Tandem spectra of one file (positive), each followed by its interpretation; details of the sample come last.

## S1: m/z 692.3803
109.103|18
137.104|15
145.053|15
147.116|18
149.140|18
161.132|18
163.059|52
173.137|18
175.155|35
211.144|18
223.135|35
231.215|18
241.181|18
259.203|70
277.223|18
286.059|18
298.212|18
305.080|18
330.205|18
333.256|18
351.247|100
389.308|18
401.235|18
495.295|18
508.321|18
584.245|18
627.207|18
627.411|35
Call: Low-mass fragments fit 149.140 C5H17N4O+, 109.103 C8H13+. Retention time: 3.3 min.

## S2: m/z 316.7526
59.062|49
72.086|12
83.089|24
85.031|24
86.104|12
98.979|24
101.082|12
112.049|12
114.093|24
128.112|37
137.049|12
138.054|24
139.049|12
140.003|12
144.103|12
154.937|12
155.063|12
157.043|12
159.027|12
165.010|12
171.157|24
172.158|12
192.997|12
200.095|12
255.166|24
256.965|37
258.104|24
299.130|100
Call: Low-mass fragments fit 114.093 C6H12NO+, 101.082 C3H9N4+, 59.062 C2H7N2+. The spectrum may be mixed. Retention time: 3.4 min.

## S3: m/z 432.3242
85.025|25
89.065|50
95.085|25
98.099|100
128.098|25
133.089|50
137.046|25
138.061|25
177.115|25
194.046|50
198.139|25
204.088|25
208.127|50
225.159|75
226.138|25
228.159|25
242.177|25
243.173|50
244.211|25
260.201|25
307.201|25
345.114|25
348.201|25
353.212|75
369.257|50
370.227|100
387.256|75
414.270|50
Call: Low-mass fragments fit 98.099 C6H12N+. Retention time: 3.4 min.

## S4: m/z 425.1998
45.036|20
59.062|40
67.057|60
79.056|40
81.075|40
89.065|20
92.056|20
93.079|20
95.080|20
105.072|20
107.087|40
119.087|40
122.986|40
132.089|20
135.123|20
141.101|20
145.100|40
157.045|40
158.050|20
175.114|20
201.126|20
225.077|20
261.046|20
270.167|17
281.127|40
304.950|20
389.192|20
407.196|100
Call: Losses from the precursor: H2O to 407.196. Low-mass fragments fit 119.087 C9H11+, 107.087 C8H11+, 79.056 C6H7+, 59.062 C2H7N2+. Retention time: 3.3 min.

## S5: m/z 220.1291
43.034|4
72.083|3
85.052|14
96.058|4
98.976|9
99.977|4
138.079|100 "C5H8N5+ (C4H6N2 lost)"
Call: C9H14N7+; most likely C9H13N7 as [M+H]+. No structure assigned. (p = 0.71). Retention time: 3.4 min.
Possible structures for C9H13N7 [M+H]+ (probability): Cc1nccn1CCc1nc(N)nc(N)n1: 0.39; not listed: 0.61

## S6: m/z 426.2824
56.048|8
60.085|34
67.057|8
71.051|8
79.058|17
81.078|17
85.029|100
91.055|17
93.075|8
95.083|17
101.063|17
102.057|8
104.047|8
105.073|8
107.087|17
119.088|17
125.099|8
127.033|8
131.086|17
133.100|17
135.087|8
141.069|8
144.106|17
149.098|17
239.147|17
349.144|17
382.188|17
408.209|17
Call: Low-mass fragments fit 125.099 C8H13O+, 107.087 C8H11+, 91.055 C7H7+, 71.051 C4H7O+. Possible markers: 91.055 (benzyl or tropylium). Retention time: 3.3 min.

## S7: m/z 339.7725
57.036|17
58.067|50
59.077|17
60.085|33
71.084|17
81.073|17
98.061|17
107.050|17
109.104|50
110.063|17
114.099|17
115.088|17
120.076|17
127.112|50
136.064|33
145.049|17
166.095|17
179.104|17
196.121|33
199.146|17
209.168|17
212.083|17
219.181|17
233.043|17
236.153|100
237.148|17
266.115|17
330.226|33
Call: Low-mass fragments fit 115.088 C5H11N2O+, 58.067 C3H8N+. Retention time: 3.4 min.

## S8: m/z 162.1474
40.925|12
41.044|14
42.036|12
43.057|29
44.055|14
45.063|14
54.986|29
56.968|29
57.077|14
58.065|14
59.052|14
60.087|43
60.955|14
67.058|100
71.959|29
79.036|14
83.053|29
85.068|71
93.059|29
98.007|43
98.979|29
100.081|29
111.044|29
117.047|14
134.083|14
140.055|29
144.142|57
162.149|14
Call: Best ion formula, uncertain: C8H20NO2+. Another ion of the same compound would help confirm this. Some main peaks are unassigned, so the spectrum may be mixed. Retention time: 3.4 min.

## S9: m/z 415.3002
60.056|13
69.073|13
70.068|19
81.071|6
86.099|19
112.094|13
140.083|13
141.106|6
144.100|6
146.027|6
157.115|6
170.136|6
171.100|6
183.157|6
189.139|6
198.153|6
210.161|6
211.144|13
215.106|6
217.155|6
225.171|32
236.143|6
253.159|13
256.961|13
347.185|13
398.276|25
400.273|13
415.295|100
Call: Losses from the precursor: NH3 to 398.276. Low-mass fragments fit 86.099 C5H12N+, 81.071 C6H9+. Possible markers: 86.099 (leucine or isoleucine immonium). Retention time: 3.4 min.

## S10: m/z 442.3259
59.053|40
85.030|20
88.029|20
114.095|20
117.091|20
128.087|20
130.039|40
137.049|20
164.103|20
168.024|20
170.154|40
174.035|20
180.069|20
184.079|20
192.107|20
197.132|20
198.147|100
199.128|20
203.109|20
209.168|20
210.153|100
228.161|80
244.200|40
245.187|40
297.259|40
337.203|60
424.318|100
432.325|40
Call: Losses from the precursor: H2O to 424.318. Low-mass fragments fit 85.030 C4H5O2+. Retention time: 3.4 min.

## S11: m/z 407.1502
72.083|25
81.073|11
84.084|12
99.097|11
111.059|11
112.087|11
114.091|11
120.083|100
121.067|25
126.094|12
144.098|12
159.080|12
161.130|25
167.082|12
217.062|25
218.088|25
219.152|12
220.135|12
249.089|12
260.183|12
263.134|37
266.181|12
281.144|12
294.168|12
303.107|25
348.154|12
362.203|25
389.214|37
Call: Low-mass fragments fit 126.094 C7H12NO+, 120.083 C8H10N+, 72.083 C4H10N+. Possible markers: 120.083 (phenylalanine immonium). Retention time: 3.3 min.

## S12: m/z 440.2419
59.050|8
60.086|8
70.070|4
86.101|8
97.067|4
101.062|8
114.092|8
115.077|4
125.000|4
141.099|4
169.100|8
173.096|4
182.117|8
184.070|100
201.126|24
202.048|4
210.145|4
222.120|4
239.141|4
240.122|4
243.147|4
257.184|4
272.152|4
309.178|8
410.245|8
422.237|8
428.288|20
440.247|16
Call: Low-mass fragments fit 101.062 C5H9O2+, 59.050 C3H7O+. Retention time: 3.3 min.

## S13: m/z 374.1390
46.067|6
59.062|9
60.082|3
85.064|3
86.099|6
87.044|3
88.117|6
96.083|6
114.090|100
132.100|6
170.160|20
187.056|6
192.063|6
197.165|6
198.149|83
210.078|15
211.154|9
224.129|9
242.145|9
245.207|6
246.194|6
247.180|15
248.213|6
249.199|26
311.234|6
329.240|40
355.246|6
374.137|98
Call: Low-mass fragments fit 96.083 C6H10N+, 86.099 C5H12N+, 59.062 C2H7N2+, 46.067 C2H8N+. Retention time: 3.3 min.

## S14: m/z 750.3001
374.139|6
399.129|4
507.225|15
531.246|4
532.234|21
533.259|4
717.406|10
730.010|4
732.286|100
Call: Candidate ion formulas, none certain: C38H47F3NO11+, score 0.70; C33H53NO16P+, score 0.18; C36H48NO16+, score 0.11. If right, neutral C38H46F3NO11, [M+H]+. Retention time: 3.3 min.

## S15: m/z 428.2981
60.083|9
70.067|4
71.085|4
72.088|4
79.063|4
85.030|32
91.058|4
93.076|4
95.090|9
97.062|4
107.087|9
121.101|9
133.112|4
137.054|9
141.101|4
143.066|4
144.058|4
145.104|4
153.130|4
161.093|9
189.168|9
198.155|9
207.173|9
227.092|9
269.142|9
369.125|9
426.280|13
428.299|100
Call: Low-mass fragments fit 107.087 C8H11+, 85.030 C4H5O2+, 71.085 C5H11+, 70.067 C4H8N+. Retention time: 3.3 min.

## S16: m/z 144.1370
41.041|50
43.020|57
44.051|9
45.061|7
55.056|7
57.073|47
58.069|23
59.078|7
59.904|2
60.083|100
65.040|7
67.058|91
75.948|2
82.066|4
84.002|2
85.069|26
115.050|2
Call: Best ion formula, uncertain: C8H18NO+. Some main peaks are unassigned, so the spectrum may be mixed. Retention time: 3.4 min.

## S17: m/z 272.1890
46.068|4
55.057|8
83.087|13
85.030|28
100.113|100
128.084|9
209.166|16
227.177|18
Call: Low-mass fragments fit 100.113 C6H14N+, 85.030 C4H5O2+, 83.087 C6H11+. Retention time: 3.3 min.

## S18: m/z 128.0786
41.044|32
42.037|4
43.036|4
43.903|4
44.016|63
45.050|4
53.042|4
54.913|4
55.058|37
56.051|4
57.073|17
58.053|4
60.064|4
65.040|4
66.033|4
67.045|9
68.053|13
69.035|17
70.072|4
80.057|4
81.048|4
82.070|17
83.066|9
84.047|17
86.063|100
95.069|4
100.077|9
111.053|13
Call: Losses from the precursor: NH3 to 111.053. Retention time: 3.3 min.

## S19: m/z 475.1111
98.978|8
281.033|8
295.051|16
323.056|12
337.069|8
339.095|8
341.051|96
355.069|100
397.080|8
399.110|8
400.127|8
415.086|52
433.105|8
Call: Reads as metal adduct ion. (p = 0.54) The spectrum may be mixed. Retention time: 3.3 min.

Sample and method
Organism or sample type: Haliotis discus hannai
Mass spectrometer: ABI Sciex 5600 TripleTOF
Material: hepatopancreas
Acclimation: 30 °C for 62 days
Method: positive ion mode, HILIC
Treatment: 31 °C acute heat for 3 hours
Sample metadata: heat exposure: group H exposure to 31°C for 3hours; chromatography: HILIC; Acquity UPLC BEH Amide (100 x 2.1mm, 1.7µm)
Study: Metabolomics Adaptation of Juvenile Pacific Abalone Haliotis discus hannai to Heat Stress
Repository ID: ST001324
